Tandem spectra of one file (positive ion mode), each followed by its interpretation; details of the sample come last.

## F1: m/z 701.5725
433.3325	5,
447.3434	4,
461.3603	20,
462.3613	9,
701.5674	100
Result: Ion formula probably C44H77O6+. A better scan would help confirm this. (p = 0.80). Elutes at 584 s.

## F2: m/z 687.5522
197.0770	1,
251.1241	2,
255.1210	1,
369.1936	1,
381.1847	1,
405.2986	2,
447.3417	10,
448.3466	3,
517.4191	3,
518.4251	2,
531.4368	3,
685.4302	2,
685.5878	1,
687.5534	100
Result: Ion formula probably C41H76NaO6+. Elutes at 569 s.

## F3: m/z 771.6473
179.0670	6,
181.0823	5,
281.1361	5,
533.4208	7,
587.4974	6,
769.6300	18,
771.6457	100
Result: Ion formula probably C47H88NaO6+. A better scan would help confirm this. Elutes at 608 s.

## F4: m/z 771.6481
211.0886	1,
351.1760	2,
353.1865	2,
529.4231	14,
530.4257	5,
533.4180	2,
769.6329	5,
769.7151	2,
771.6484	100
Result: Ion formula probably C47H88NaO6+. A better scan would help confirm this. Elutes at 616 s.

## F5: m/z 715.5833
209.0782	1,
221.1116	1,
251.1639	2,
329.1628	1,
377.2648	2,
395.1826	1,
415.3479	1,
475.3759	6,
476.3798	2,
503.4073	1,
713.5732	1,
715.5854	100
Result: Ion formula probably C43H80NaO6+. A better scan would help confirm this. (p = 0.73). Elutes at 567 s.

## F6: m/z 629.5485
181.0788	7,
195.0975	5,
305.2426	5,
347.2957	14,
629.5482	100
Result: Ion formula probably C39H74NaO4+. This ion alone may not settle the call. Elutes at 623 s.

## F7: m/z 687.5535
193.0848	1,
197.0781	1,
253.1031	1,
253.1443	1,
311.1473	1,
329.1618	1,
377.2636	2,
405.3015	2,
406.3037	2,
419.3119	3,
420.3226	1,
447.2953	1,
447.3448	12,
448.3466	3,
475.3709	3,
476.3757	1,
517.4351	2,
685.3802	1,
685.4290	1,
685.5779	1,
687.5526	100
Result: Ion formula probably C41H76NaO6+. This ion alone may not settle the call. (p = 0.59). Elutes at 566 s.

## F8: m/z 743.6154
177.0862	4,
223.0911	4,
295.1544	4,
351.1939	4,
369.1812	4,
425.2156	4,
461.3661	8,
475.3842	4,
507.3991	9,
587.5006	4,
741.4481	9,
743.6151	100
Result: Ion formula probably C47H83O6+. A better scan would help confirm this. Elutes at 575 s.

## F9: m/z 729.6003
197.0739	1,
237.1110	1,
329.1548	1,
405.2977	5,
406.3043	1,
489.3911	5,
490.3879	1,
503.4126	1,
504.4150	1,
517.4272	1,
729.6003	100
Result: Ion C44H82NaO6+, likely [M+Na]+ of C44H82O6; structure open. A better scan would help confirm this. (p = 0.77). Elutes at 594 s.

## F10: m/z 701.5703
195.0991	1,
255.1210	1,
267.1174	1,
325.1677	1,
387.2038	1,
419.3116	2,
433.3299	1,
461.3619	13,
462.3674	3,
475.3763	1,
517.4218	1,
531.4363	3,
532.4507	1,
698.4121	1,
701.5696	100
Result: Ion formula probably C42H78NaO6+. A better scan would help confirm this. (p = 0.67). Elutes at 596 s.

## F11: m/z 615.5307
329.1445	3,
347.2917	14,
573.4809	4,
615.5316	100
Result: [M+Na]+ of C38H72O4; a weak lead is 12-[(Z)-icos-11-enoyl]oxyoctadecanoic acid, CCCCCCCCC=CCCCCCCCCCC(=O)OC(CCCCCC)CCCCCCCCCCC(=O)O or something close to it. This ion alone may not settle the call. (p = 0.62). Elutes at 590 s.

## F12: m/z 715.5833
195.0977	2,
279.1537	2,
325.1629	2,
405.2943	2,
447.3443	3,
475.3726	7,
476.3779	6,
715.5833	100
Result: Ion formula probably C43H80NaO6+. Elutes at 610 s.

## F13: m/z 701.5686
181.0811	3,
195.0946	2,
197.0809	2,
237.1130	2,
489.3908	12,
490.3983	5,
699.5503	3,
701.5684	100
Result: Ion formula probably C42H78NaO6+. Elutes at 571 s.

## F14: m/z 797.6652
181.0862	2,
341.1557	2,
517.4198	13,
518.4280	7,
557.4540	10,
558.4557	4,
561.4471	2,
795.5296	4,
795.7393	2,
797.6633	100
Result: Ion formula probably C51H89O6+. Elutes at 626 s.

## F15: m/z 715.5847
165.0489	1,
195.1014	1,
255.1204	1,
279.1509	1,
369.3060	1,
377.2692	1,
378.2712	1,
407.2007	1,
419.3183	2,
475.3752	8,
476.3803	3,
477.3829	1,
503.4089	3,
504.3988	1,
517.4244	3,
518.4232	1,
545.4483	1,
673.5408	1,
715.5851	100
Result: Ion C43H80NaO6+, likely [M+Na]+ of C43H80O6; structure open. (p = 0.71). Elutes at 572 s.

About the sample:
Acquired on: maXis
Study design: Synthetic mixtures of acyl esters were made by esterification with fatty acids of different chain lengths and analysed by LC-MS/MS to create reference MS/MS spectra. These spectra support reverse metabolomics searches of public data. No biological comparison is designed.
Material: synthetic acyl ester mixture with fatty acid C15:1
Run type: standard
Method: LC-MS/MS, maXis Q-ToF, positive mode
Dataset: Synthetic mixtures of acyl esters
MassIVE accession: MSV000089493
